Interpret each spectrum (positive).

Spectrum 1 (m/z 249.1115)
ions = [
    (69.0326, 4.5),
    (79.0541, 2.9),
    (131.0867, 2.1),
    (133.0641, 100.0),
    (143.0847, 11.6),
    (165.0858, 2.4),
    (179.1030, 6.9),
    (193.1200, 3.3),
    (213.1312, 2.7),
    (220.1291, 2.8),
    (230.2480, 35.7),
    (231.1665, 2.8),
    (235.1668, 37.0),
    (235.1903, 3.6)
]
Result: The ion is C14H17O4+. This scan alone may not settle the call. Retention 73 s.
Fragment ions: m/z 143.0847 C11H11+; m/z 133.0641 C9H9O+; m/z 69.0326 C4H5O+

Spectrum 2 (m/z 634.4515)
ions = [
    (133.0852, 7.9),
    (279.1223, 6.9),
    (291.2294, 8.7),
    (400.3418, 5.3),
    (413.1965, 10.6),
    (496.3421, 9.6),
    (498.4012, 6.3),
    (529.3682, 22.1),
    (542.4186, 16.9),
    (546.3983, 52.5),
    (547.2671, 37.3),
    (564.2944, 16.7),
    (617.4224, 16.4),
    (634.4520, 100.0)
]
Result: Best ion formula, uncertain: C32H61N5NaO6+. Retention 83 s.
Fragment ions: m/z 634.4520 precursor; m/z 617.4224 C32H58N4NaO6+ loss of NH3; m/z 546.3983 C28H53N5NaO4+ loss of C4H8O2; m/z 542.4186 C29H56N3O6+ loss of C3H5N2Na

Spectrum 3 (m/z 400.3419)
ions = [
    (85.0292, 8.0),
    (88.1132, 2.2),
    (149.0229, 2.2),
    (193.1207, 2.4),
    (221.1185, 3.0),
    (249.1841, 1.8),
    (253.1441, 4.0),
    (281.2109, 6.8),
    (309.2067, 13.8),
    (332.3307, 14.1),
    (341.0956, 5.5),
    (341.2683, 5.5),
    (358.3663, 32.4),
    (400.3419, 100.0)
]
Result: The ion is C23H46NO4+. Retention 81 s.

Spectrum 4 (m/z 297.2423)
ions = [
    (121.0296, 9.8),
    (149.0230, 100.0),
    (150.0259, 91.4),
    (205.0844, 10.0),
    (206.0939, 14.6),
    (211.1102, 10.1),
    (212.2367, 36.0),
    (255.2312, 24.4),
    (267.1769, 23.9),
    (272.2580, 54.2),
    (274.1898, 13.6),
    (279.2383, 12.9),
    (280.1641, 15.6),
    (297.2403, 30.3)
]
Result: Best ion formula, uncertain: C18H33O3+. Much of the strong signal is not assigned to this ion. Retention 71 s.

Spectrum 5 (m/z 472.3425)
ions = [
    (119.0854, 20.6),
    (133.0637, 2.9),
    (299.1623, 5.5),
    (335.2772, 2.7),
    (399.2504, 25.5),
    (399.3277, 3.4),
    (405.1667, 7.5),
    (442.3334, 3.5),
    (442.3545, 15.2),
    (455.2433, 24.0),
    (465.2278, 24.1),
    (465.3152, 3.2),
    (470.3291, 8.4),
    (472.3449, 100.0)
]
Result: Losses from the precursor: CH2O to 442.3334. Fragments with one fitting formula: 119.0854 C9H11+. Retention 72 s.

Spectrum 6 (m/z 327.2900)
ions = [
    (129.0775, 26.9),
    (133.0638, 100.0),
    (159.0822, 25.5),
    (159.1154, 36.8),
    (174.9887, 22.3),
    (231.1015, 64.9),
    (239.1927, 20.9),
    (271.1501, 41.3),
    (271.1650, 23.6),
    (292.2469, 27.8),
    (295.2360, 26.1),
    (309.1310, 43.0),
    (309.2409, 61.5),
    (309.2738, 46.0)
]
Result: Best ion formula, uncertain: C20H39O3+. This spectrum alone may not be enough to confirm it. Much of the strong signal is not assigned to this ion. Retention 78 s.

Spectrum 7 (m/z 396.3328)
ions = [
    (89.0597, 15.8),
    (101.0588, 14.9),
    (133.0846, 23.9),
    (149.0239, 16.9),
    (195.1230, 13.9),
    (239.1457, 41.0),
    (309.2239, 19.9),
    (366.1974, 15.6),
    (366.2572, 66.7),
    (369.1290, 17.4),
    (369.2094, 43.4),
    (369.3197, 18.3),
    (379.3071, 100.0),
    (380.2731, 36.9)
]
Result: Losses from the precursor: NH3 to 379.3071. Fragments with one fitting formula: 89.0597 C4H9O2+. Often a marker: 89.0597 (polyethylene glycol unit); isomers are possible. Retention 69 s.

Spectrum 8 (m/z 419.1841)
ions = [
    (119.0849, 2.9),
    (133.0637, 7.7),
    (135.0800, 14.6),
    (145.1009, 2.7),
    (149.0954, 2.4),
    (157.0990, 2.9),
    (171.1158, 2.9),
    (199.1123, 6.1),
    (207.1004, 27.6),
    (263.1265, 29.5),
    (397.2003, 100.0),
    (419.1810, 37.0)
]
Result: Best ion formula, uncertain: C24H28NaO5+. Retention 69 s.

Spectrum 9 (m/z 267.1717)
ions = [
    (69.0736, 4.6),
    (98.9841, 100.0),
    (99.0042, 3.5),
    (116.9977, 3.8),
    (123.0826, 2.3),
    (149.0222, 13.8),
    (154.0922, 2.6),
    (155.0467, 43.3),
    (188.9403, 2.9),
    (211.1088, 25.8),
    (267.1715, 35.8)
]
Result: Likely Tributyl phosphate, CCCCOP(=O)(OCCCC)OCCCC (C12H27O4P, [M+H]+). Class: Organic phosphoric acids and derivatives. Retention 71 s.
Fragment ions: m/z 267.1715 precursor; m/z 211.1088 C8H20O4P+ from *OP(=O)(OCCCC)OCCCC; m/z 155.0467 C4H12O4P+; m/z 98.9841 H4O4P+
Ranked candidates for C12H27O4P [M+H]+: Tributyl phosphate, CCCCOP(=O)(OCCCC)OCCCC: 90%; none of these: 10%

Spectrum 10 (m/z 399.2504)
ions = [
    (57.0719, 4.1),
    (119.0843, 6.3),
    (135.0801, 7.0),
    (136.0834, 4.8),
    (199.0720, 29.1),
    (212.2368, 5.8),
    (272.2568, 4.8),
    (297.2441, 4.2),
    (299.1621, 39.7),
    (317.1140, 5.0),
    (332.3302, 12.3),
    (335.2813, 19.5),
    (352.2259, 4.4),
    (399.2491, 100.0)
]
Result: [M+H]+ of C18H39O7P; probably Tri(butoxyethyl)phosphate, CCCCOCCOP(=O)(OCCOCCCC)OCCOCCCC or a near isomer. Retention 71 s.

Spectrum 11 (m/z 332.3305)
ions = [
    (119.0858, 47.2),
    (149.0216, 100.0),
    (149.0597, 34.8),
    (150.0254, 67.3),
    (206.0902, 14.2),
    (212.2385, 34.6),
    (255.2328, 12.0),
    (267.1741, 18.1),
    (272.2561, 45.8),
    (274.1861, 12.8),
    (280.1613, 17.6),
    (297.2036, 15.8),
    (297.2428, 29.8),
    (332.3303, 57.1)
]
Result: The ion is C23H42N+. This scan alone may not settle the call. Much of the strong signal is not assigned to this ion. Retention 71 s.

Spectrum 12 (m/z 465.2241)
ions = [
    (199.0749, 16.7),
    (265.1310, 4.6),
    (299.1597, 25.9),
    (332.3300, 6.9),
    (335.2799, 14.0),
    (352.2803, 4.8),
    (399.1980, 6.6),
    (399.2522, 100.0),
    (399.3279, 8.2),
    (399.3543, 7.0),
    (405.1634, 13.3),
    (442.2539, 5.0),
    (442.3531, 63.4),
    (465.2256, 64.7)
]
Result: Best ion formula, uncertain: C26H34NaO6+. This ion alone may not settle the call. Much of the strong signal is not assigned to this ion. Retention 72 s.

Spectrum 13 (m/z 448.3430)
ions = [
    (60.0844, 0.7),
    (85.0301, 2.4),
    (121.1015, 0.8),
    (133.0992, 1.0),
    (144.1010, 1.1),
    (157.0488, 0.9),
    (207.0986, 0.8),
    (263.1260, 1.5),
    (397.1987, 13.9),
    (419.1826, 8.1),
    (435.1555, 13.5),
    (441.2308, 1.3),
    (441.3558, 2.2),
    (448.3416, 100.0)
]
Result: Best ion formula, uncertain: C27H46NO4+. Retention 69 s.

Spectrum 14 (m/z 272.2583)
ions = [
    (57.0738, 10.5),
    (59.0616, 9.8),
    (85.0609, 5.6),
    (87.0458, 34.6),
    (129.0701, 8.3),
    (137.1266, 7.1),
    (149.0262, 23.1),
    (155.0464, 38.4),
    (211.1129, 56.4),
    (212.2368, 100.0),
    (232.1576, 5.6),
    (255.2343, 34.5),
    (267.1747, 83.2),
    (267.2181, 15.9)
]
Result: Losses from the precursor: C2H4O2 to 212.2368. Retention 71 s.

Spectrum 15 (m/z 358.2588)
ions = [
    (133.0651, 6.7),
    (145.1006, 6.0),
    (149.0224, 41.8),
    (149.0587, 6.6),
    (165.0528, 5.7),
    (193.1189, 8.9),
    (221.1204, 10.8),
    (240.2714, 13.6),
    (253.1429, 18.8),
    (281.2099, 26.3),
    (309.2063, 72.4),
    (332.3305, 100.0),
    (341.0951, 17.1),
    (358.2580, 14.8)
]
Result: Best ion formula, uncertain: C19H36NO5+. This scan alone may not settle the call. Retention 81 s.

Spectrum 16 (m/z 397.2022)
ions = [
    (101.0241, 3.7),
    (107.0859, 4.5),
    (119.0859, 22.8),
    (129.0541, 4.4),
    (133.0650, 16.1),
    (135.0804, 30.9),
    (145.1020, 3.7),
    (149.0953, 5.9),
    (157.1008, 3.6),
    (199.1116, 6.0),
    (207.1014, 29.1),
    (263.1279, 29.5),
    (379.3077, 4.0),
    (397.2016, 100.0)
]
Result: Best ion formula, uncertain: C24H29O5+. Retention 69 s.
Fragment ions: m/z 397.2016 precursor; m/z 263.1279 C15H19O4+; m/z 207.1014 C12H15O3+; m/z 199.1116 C14H15O+; m/z 157.1008 C12H13+; m/z 149.0953 C10H13O+; m/z 145.1020 C11H13+; m/z 135.0804 C9H11O+; m/z 133.0650 C9H9O+; m/z 129.0541 C6H9O3+; m/z 119.0859 C9H11+; m/z 107.0859 C8H11+; m/z 101.0241 C4H5O3+
Ranked candidates for C24H30O6 [M+H-H2O]+: Dimethyldibenzylidene sorbitol, Cc1ccc(C2OC3COC(c4ccc(C)c(C)c4)OC3C(C(O)CO)O2)cc1C: 10%; Cc1cc(C)cc(C2OC3COC(c4cc(C)cc(C)c4)OC3C(C(O)CO)O2)c1: 3%; none of these: 87%

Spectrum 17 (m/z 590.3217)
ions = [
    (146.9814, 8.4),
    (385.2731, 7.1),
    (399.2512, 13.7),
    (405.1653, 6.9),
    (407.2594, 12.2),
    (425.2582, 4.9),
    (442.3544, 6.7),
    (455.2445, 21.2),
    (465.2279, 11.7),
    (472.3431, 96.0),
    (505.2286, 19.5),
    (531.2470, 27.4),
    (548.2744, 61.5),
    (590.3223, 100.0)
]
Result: Likely the lipid LPC 22:6 (C30H50NO7P, [M+Na]+). Retention 72 s.
Fragment ions: m/z 590.3223 precursor; m/z 548.2744 C27H44NNaO7P+ loss of C3H6; m/z 531.2470 C27H41NaO7P+ loss of C3H9N; m/z 472.3431 C29H46NO4+; m/z 407.2594 C27H35O3+; m/z 146.9814 C2H5NaO4P+

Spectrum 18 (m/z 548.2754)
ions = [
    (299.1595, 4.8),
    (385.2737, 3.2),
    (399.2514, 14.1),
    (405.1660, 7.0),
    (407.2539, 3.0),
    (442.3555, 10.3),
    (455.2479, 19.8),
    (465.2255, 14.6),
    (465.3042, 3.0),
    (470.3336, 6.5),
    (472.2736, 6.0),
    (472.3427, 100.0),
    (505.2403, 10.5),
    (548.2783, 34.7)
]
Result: Best ion formula, uncertain: C27H44NNaO7P+. This ion alone may not settle the call. Much of the strong signal is not assigned to this ion. Retention 72 s.

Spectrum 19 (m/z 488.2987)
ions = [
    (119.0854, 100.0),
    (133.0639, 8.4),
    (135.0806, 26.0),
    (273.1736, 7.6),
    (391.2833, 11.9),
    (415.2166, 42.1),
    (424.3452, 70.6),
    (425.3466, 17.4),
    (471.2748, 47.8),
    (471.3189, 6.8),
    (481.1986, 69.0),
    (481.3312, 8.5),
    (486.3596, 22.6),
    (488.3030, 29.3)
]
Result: Fragments with one fitting formula: 135.0806 C9H11O+, 119.0854 C9H11+. Retention 74 s.

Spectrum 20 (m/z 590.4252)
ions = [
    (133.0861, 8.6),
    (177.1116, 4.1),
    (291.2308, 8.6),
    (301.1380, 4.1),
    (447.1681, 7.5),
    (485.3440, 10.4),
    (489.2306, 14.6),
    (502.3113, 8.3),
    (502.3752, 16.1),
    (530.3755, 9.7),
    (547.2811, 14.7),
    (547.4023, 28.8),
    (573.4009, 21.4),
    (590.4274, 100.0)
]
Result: Best ion formula, uncertain: C31H60NO9+. Retention 85 s.

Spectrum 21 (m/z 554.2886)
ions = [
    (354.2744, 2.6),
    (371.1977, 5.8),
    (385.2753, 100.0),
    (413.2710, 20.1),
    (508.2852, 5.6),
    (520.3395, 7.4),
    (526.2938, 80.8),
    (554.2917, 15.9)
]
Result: Losses from the precursor: CO to 526.2938, C2H8NO4P to 413.2710. Retention 77 s.

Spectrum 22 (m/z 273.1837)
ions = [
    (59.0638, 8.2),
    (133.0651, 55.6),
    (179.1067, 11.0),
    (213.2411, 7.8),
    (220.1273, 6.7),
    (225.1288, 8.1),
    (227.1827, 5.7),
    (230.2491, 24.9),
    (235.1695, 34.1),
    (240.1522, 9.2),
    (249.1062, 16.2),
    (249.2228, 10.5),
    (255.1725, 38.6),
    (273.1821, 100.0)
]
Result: Losses from the precursor: H2O to 255.1725. Retention 73 s.

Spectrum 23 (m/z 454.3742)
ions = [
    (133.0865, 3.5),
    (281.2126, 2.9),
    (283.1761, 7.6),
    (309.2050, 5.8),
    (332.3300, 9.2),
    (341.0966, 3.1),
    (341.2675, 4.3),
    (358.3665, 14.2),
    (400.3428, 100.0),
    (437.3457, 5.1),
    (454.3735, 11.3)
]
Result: Best ion formula, uncertain: C23H52NO7+. Retention 82 s.
Fragment ions: m/z 454.3735 precursor; m/z 437.3457 C23H49O7+ loss of NH3; m/z 400.3428 C23H46NO4+ loss of 3 H2O; m/z 358.3665 C22H48NO2+ loss of CH4O5; m/z 341.2675 C20H37O4+; m/z 283.1761 C12H27O7+

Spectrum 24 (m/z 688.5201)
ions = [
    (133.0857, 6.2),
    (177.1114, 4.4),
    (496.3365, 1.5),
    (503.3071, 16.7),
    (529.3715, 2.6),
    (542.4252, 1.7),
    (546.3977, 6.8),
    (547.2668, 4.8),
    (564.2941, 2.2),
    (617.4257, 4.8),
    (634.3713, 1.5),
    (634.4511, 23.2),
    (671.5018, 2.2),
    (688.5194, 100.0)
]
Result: Best ion formula, uncertain: C34H74NO12+. This scan alone may not settle the call. Retention 83 s.

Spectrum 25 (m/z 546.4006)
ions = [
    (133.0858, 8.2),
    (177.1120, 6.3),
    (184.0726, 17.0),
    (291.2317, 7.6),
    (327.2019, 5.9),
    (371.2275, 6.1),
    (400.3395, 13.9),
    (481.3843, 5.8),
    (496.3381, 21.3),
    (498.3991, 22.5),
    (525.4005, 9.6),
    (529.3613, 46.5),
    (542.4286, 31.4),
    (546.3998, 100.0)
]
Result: Losses from the precursor: CH4S to 498.3991. Retention 82 s.

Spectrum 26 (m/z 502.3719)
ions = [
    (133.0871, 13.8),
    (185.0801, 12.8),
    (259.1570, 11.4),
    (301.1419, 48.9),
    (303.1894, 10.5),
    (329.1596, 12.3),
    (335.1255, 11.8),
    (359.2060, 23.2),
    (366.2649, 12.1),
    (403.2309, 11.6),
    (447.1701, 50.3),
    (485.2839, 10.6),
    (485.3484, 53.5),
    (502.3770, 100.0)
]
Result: Unassigned. Retention 84 s.

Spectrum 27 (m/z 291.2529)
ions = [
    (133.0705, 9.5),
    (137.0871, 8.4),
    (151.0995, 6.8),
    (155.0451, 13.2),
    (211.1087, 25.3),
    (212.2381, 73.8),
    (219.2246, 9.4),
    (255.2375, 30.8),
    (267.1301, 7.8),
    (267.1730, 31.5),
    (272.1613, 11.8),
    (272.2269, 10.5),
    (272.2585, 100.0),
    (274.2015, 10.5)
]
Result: Best ion formula, uncertain: C16H35O4+. Possibly formed in the source. Much of the strong signal is not assigned to this ion. Retention 71 s.

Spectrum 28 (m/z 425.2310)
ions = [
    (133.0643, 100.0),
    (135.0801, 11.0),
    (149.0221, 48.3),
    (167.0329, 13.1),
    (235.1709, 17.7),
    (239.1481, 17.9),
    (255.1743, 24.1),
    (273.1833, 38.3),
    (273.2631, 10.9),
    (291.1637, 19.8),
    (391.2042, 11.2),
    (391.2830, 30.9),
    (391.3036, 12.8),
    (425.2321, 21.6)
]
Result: Unassigned. Retention 74 s.

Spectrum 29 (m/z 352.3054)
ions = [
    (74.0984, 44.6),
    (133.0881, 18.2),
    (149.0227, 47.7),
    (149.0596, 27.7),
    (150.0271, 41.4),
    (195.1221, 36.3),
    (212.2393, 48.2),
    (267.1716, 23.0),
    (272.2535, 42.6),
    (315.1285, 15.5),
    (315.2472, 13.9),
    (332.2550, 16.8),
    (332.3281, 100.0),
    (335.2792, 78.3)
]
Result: Best ion formula, uncertain: C18H42NO5+. This spectrum alone may not be enough to confirm it. Much of the strong signal is not assigned to this ion. Retention 71 s.

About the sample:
Species: Mus musculus
Sample: time: 1 year old; genotype: wild type; material: retinal tissue
Data set: Metabolomics Workbench ST000682 - GNPS - Retinal tissue knockout to study efflux of cholesterol (AGCA1/G1 double KO - TY and LysM cre) - part II
Accession: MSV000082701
